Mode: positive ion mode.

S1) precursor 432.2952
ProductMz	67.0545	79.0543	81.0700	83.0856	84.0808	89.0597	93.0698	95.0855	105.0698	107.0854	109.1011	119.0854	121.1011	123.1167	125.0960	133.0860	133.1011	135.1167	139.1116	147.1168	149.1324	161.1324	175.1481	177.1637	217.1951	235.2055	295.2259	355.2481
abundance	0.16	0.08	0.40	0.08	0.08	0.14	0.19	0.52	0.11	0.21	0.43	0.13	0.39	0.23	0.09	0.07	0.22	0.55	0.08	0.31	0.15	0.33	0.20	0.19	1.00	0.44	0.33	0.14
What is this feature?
Ion C22H42NO7+, likely [M+NH4]+ of C22H38O7; structure open. Confidence 0.81. RT = 6.1 min.
Fragment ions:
67.0545 C5H7+
79.0543 C6H7+
81.0700 C6H9+
83.0856 C6H11+
89.0597 C4H9O2+
93.0698 C7H9+
95.0855 C7H11+
105.0698 C8H9+
107.0854 C8H11+
109.1011 C8H13+
119.0854 C9H11+
121.1011 C9H13+
123.1167 C9H15+
125.0960 C8H13O+
135.1167 C10H15+
139.1116 C9H15O+
147.1168 C11H15+
149.1324 C11H17+
161.1324 C12H17+
175.1481 C13H19+
177.1637 C13H21+
217.1951 C16H25+
235.2055 C16H27O+
295.2259 C18H31O3+
355.2481 C20H35O5+ loss of C2H7NO2

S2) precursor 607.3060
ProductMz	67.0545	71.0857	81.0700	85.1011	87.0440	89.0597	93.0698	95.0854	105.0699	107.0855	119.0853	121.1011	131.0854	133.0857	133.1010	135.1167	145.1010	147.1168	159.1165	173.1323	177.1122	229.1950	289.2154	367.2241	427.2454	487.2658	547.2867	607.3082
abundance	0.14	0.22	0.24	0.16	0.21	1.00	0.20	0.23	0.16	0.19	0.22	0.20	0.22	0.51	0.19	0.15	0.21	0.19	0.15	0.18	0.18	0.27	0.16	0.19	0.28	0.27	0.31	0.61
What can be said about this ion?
Mass differences fit C2H4O2 to 547.2867. By mass alone: 173.1323 C13H17+, 159.1165 C12H15+, 147.1168 C11H15+, 145.1010 C11H13+, 135.1167 C10H15+, 131.0854 C10H11+, 121.1011 C9H13+, 119.0853 C9H11+, 107.0855 C8H11+, 105.0699 C8H9+, 95.0854 C7H11+, 93.0698 C7H9+, 89.0597 C4H9O2+, 87.0440 C4H7O2+, 85.1011 C6H13+, 81.0700 C6H9+, 71.0857 C5H11+, 67.0545 C5H7+. Possible markers: 89.0597 (polyethylene glycol unit). Candidate ion formulas, none certain: C27H47N2O13+ (score 0.27, explains 100%). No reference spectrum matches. RT = 6.1 min

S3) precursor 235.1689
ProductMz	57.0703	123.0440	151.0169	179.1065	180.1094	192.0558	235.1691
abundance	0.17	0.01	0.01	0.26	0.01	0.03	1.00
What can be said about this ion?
[M+H]+ of C15H22O2, probably 3,5-Ditert-butyl-4-hydroxybenzaldehyde, CC(C)(C)c1cc(C=O)cc(C(C)(C)C)c1O. Confidence 0.88. RT = 6.3 min.
Candidates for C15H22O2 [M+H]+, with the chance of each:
3,5-Ditert-butyl-4-hydroxybenzaldehyde, CC(C)(C)c1cc(C=O)cc(C(C)(C)C)c1O, p=88%
3,5-Di-tert-butylsalicylaldehyde, CC(C)(C)c1cc(C=O)c(O)c(C(C)(C)C)c1, p=6%
something else, p=6%
Fragment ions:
57.0703 C4H9+ from *C(C)(C)C
123.0440 C7H7O2+
179.1065 C11H15O2+ from *c1cc(C=O)cc(C(C)(C)C)c1O
235.1691 C15H23O2+ precursor

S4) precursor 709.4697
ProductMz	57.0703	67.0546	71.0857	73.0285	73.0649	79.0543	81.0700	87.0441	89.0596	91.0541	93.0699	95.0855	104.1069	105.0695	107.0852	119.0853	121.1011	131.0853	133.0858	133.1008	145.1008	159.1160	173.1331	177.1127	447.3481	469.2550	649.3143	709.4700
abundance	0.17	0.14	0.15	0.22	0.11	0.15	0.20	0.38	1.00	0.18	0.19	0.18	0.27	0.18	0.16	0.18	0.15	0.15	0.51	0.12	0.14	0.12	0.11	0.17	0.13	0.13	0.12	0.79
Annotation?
Tentative composition C34H70NaO13+. This ion alone may not settle the call. Confidence 0.66. RT = 6.2 min.
Fragment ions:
57.0703 C4H9+
67.0546 C5H7+
71.0857 C5H11+
73.0285 C3H5O2+
73.0649 C4H9O+
79.0543 C6H7+
81.0700 C6H9+
87.0441 C4H7O2+
89.0596 C4H9O2+
91.0541 C7H7+
93.0699 C7H9+
95.0855 C7H11+
105.0695 C8H9+
107.0852 C8H11+
119.0853 C9H11+
121.1011 C9H13+
131.0853 C10H11+
145.1008 C11H13+
159.1160 C12H15+
173.1331 C13H17+
177.1127 C8H17O4+
709.4700 C34H70NaO13+ precursor

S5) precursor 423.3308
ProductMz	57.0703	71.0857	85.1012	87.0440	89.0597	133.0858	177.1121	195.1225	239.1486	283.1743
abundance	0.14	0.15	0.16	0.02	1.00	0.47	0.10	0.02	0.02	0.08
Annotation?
[M+H]+ of C22H46O7; a weak lead is CCCCCCCCCCOCCOCCOCCOCCOCCOCCO or something close to it. Confidence 0.60. RT = 6.2 min.
Candidates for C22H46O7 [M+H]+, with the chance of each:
CCCCCCCCCCOCCOCCOCCOCCOCCOCCO, p=60%
something else, p=40%
Fragment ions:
57.0703 C4H9+
71.0857 C5H11+
85.1012 C6H13+
89.0597 C4H9O2+
177.1121 C8H17O4+
283.1743 C12H27O7+

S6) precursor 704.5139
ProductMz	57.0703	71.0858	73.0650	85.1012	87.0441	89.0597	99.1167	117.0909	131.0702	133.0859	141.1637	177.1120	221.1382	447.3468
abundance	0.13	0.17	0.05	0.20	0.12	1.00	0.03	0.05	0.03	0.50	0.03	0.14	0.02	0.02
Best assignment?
[M+NH4]+ of C34H70O13; a weak lead is CCCCCCCCCCOCCOCCOCCOCCOCCOCCOCCOCCOCCOCCOCCOCCO or something close to it. Class: Organooxygen compounds. Confidence 0.58. RT = 6.2 min.
Candidates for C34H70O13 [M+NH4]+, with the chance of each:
CCCCCCCCCCOCCOCCOCCOCCOCCOCCOCCOCCOCCOCCOCCOCCO, p=58%
something else, p=42%
Fragment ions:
57.0703 C4H9+
71.0858 C5H11+
73.0650 C4H9O+
85.1012 C6H13+
87.0441 C4H7O2+
89.0597 C4H9O2+
117.0909 C6H13O2+
177.1120 C8H17O4+

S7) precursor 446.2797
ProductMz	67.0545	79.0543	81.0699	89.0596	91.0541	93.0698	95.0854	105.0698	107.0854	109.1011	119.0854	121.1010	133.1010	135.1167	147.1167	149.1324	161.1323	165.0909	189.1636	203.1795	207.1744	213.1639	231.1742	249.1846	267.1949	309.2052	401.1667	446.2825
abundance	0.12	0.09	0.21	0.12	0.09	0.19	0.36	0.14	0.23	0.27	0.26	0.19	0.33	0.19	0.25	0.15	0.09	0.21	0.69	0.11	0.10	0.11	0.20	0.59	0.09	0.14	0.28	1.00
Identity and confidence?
Candidate ion formulas, none certain: C28H36N3O2+ (score 0.62, explains 91%). The first would be C28H35N3O2 as [M+H]+. If C28H36N3O2+: assigned ions: 249.1846 C16H25O2+, 231.1742 C16H23O+, 213.1639 C16H21+, 207.1744 C14H23O+, 203.1795 C15H23+, 189.1636 C14H21+, 165.0909 C10H13O2+, 161.1323 C12H17+, 149.1324 C11H17+, 147.1167 C11H15+, 135.1167 C10H15+, 121.1010 C9H13+, 119.0854 C9H11+, 109.1011 C8H13+, 107.0854 C8H11+, 105.0698 C8H9+, 95.0854 C7H11+, 93.0698 C7H9+, 91.0541 C7H7+, 81.0699 C6H9+, 79.0543 C6H7+, 67.0545 C5H7+. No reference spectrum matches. RT = 6.2 min

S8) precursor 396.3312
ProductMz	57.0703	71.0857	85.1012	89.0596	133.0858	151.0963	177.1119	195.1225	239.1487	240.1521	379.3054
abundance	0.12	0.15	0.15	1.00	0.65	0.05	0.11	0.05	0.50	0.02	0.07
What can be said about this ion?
[M+NH4]+ of C20H42O6; a weak lead is 2-[2-[2-[2-(2-decoxyethoxy)ethoxy]ethoxy]ethoxy]ethanol, CCCCCCCCCCOCCOCCOCCOCCOCCO or something close to it. Confidence 0.52. RT = 6.2 min.
Candidates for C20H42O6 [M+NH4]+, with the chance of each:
2-[2-[2-[2-(2-decoxyethoxy)ethoxy]ethoxy]ethoxy]ethanol, CCCCCCCCCCOCCOCCOCCOCCOCCO, p=52%
CCCCC(C)CCCCOCCOCCOCCOCCOCCO, p=6%
CCCCCCC(C)CCOCCOCCOCCOCCOCCO, p=5%
CC(C)CCCCCCCOCCOCCOCCOCCOCCO, p=4%
CCCCCC(C)CCCOCCOCCOCCOCCOCCO, p=4%
something else, p=29%
Fragment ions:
57.0703 C4H9+
71.0857 C5H11+
85.1012 C6H13+
89.0596 C4H9O2+
151.0963 C6H15O4+
177.1119 C8H17O4+
195.1225 C8H19O5+
239.1487 C10H23O6+
379.3054 C20H43O6+ loss of NH3

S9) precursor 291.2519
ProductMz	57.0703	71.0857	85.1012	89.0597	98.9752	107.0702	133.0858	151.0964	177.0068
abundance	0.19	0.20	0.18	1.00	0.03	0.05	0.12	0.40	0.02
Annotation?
[M+H]+ of C16H34O4; a weak lead is 2-[2-(2-decoxyethoxy)ethoxy]ethanol, CCCCCCCCCCOCCOCCOCCO or something close to it. Confidence 0.70. RT = 6.2 min.
Candidates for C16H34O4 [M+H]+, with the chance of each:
2-[2-(2-decoxyethoxy)ethoxy]ethanol, CCCCCCCCCCOCCOCCOCCO, p=70%
2-[2-(2-decan-2-yloxyethoxy)ethoxy]ethanol, CCCCCCCCC(C)OCCOCCOCCO, p=7%
something else, p=23%
Fragment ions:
57.0703 C4H9+
71.0857 C5H11+
85.1012 C6H13+
107.0702 C4H11O3+
151.0964 C6H15O4+

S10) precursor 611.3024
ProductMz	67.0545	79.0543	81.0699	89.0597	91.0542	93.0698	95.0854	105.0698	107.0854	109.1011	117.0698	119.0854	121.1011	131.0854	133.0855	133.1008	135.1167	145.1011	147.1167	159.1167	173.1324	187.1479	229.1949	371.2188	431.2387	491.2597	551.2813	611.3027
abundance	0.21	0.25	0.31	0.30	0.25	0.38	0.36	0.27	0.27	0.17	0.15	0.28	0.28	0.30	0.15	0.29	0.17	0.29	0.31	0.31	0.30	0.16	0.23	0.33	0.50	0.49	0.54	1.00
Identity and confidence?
Mass differences fit C2H4O2 to 551.2813, C6H12O6 to 431.2387. By mass alone: 173.1324 C13H17+, 159.1167 C12H15+, 147.1167 C11H15+, 145.1011 C11H13+, 135.1167 C10H15+, 131.0854 C10H11+, 121.1011 C9H13+, 119.0854 C9H11+, 117.0698 C9H9+, 109.1011 C8H13+, 107.0854 C8H11+, 105.0698 C8H9+, 95.0854 C7H11+, 93.0698 C7H9+, 91.0542 C7H7+, 89.0597 C4H9O2+, 81.0699 C6H9+, 79.0543 C6H7+, 67.0545 C5H7+. Possible markers: 91.0542 (benzyl or tropylium), 89.0597 (polyethylene glycol unit). Candidate ion formulas, none certain: C29H48NaO12+ (score 0.26, explains 100%). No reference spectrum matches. RT = 6.2 min

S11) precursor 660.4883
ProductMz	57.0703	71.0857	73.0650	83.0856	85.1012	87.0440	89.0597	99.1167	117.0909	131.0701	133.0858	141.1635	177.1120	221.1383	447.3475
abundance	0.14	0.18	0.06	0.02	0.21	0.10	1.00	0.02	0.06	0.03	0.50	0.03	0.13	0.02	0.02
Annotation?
[M+NH4]+ of C32H66O12; a weak lead is CCCCCCCCCCOCCOCCOCCOCCOCCOCCOCCOCCOCCOCCOCCO or something close to it. Confidence 0.61. RT = 6.2 min.
Candidates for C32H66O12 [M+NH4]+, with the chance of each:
CCCCCCCCCCOCCOCCOCCOCCOCCOCCOCCOCCOCCOCCOCCO, p=61%
something else, p=39%
Fragment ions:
57.0703 C4H9+
71.0857 C5H11+
73.0650 C4H9O+
85.1012 C6H13+
87.0440 C4H7O2+
89.0597 C4H9O2+
117.0909 C6H13O2+
177.1120 C8H17O4+

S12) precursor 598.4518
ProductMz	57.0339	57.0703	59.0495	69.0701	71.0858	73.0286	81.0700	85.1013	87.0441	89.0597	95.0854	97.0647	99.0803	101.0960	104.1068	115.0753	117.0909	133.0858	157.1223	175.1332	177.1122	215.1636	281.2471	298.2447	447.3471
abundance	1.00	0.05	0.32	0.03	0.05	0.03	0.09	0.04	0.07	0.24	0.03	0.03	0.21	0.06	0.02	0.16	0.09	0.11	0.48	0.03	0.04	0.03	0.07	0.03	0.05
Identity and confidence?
Ion C30H64NO10+, likely [M+NH4]+ of C30H60O10; structure open. Confidence 0.81. RT = 6.2 min.
Candidates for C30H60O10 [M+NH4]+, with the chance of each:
C=CCOCC(C)OCC(C)OCC(C)OCC(C)OCC(C)OCC(C)OCC(C)OCC(C)OCC(C)O (in silico), p=7%
C=CCOC(C)COC(C)COC(C)COC(C)COC(C)COC(C)COC(C)COC(C)COC(C)CO (in silico), p=4%
something else, p=89%
Fragment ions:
57.0339 C3H5O+
57.0703 C4H9+
59.0495 C3H7O+
71.0858 C5H11+
81.0700 C6H9+
87.0441 C4H7O2+
89.0597 C4H9O2+
99.0803 C6H11O+
101.0960 C6H13O+
115.0753 C6H11O2+
117.0909 C6H13O2+
157.1223 C9H17O2+
281.2471 C18H33O2+

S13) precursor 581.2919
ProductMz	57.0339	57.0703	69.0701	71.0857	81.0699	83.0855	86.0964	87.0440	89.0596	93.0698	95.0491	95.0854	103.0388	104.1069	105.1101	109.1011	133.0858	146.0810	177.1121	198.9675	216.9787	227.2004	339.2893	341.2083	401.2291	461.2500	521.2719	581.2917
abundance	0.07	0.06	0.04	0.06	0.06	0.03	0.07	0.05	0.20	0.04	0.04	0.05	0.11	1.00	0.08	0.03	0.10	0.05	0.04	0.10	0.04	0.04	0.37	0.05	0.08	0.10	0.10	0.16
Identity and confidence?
By mass alone: 146.0810 C6H12NO3+, 104.1069 C5H14NO+, 103.0388 C4H7O3+, 95.0854 C7H11+, 89.0596 C4H9O2+, 86.0964 C5H12N+, 81.0699 C6H9+, 71.0857 C5H11+, 57.0703 C4H9+, 57.0339 C3H5O+. Possible markers: 104.1069 (choline), 89.0596 (polyethylene glycol unit). Candidate ion formulas, none certain: C26H49N2O8S2+ (score 0.27, explains 96%). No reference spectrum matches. RT = 6.3 min

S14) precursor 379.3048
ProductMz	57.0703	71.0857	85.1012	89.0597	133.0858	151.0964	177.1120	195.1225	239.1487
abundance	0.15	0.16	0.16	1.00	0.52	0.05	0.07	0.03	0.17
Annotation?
[M+H]+ of C20H42O6; a weak lead is 2-[2-[2-[2-(2-decoxyethoxy)ethoxy]ethoxy]ethoxy]ethanol, CCCCCCCCCCOCCOCCOCCOCCOCCO or something close to it. Class: Organooxygen compounds. Confidence 0.63. RT = 6.2 min.
Candidates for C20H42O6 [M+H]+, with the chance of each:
2-[2-[2-[2-(2-decoxyethoxy)ethoxy]ethoxy]ethoxy]ethanol, CCCCCCCCCCOCCOCCOCCOCCOCCO, p=63%
CCCCCCC(C)CCOCCOCCOCCOCCOCCO, p=3%
something else, p=34%
Fragment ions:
57.0703 C4H9+
71.0857 C5H11+
85.1012 C6H13+
89.0597 C4H9O2+
151.0964 C6H15O4+
177.1120 C8H17O4+
239.1487 C10H23O6+

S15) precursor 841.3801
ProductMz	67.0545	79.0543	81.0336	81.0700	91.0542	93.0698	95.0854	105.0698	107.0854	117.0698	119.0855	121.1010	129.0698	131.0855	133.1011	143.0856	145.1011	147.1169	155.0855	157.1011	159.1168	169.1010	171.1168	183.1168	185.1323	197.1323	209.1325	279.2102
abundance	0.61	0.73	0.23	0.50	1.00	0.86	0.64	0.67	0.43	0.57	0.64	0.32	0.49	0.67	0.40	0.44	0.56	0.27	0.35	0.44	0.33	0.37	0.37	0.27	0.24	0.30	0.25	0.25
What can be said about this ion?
By mass alone: 171.1168 C13H15+, 169.1010 C13H13+, 159.1168 C12H15+, 157.1011 C12H13+, 155.0855 C12H11+, 147.1169 C11H15+, 145.1011 C11H13+, 143.0856 C11H11+, 131.0855 C10H11+, 129.0698 C10H9+, 121.1010 C9H13+, 119.0855 C9H11+, 117.0698 C9H9+, 107.0854 C8H11+, 105.0698 C8H9+, 95.0854 C7H11+, 93.0698 C7H9+, 91.0542 C7H7+, 81.0700 C6H9+, 81.0336 C5H5O+, 79.0543 C6H7+, 67.0545 C5H7+. Possible markers: 91.0542 (benzyl or tropylium). No formula scored well. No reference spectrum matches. RT = 6.3 min

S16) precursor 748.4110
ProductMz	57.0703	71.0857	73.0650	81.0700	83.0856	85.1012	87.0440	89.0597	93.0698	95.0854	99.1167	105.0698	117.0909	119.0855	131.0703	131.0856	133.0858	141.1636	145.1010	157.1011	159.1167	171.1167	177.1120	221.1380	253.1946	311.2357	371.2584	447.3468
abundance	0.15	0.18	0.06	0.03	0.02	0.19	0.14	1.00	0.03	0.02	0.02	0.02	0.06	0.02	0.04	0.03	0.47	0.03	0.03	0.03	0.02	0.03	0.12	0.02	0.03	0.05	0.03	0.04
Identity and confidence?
Tentative composition C31H67NNaO15S+. This ion alone may not settle the call. Confidence 0.51. RT = 6.2 min.
Fragment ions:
57.0703 C4H9+
71.0857 C5H11+
73.0650 C4H9O+
85.1012 C6H13+
87.0440 C4H7O2+
89.0597 C4H9O2+
117.0909 C6H13O2+
177.1120 C8H17O4+
311.2357 C22H31O+

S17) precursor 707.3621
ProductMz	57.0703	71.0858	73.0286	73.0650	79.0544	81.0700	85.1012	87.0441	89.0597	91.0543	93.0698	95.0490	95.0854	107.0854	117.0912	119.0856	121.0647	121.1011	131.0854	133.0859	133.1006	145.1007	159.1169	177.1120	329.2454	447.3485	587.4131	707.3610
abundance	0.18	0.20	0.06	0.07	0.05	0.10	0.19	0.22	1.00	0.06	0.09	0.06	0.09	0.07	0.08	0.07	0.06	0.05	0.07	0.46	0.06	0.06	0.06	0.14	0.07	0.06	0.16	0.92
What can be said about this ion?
Candidate ion formulas, none certain: C37H55O13+ (score 0.76, explains 91%). The first would be C37H54O13 as [M+H]+. If C37H55O13+: fragments: 447.3485 C28H47O4+, 177.1120 C8H17O4+, 159.1169 C12H15+, 145.1007 C11H13+, 131.0854 C10H11+, 121.1011 C9H13+, 121.0647 C8H9O+, 119.0856 C9H11+, 117.0912 C6H13O2+, 107.0854 C8H11+, 95.0854 C7H11+, 95.0490 C6H7O+, 93.0698 C7H9+, 91.0543 C7H7+, 89.0597 C4H9O2+, 87.0441 C4H7O2+, 85.1012 C6H13+, 81.0700 C6H9+, 79.0544 C6H7+, 73.0650 C4H9O+, 73.0286 C3H5O2+, 71.0858 C5H11+, 57.0703 C4H9+. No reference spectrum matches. RT = 6.2 min

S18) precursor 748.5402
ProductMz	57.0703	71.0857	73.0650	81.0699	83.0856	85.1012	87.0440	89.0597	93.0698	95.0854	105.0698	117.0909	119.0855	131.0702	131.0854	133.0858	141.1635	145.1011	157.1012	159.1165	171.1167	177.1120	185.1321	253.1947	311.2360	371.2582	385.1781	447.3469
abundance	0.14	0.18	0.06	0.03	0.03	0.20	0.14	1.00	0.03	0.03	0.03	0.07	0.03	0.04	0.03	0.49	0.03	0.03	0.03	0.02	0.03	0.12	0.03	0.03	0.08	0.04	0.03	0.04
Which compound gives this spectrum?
Ion C36H78NO14+, likely [M+NH4]+ of C36H74O14; structure open. Confidence 0.85. RT = 6.2 min.
Candidates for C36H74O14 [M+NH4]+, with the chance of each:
CCCCCCCCCCOCCOCCOCCOCCOCCOCCOCCOCCOCCOCCOCCOCCOCCO, p=43%
something else, p=57%
Fragment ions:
57.0703 C4H9+
71.0857 C5H11+
73.0650 C4H9O+
85.1012 C6H13+
87.0440 C4H7O2+
89.0597 C4H9O2+
117.0909 C6H13O2+
177.1120 C8H17O4+
311.2360 C22H31O+

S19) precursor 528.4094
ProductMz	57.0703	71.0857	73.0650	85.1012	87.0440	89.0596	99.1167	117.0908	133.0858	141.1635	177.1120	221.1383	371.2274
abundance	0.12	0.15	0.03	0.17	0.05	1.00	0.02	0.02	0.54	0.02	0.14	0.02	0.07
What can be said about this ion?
Likely CCCCCCCCCCOCCOCCOCCOCCOCCOCCOCCOCCO or a close isomer (C26H54O9, [M+NH4]+). Confidence 0.71. RT = 6.2 min.
Candidates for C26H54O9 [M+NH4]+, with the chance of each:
CCCCCCCCCCOCCOCCOCCOCCOCCOCCOCCOCCO, p=71%
something else, p=29%
Fragment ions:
57.0703 C4H9+
71.0857 C5H11+
85.1012 C6H13+
87.0440 C4H7O2+
89.0596 C4H9O2+
177.1120 C8H17O4+
371.2274 C16H35O9+

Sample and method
Species: Homo sapiens
Mass spectrometer: Q Exactive
Study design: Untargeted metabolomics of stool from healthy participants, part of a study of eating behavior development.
Clinical group: healthy
Method: C18 RP-UHPLC, Q Exactive, positive mode
Extract: ethanol-water (9:1)
Material: stool
Dataset: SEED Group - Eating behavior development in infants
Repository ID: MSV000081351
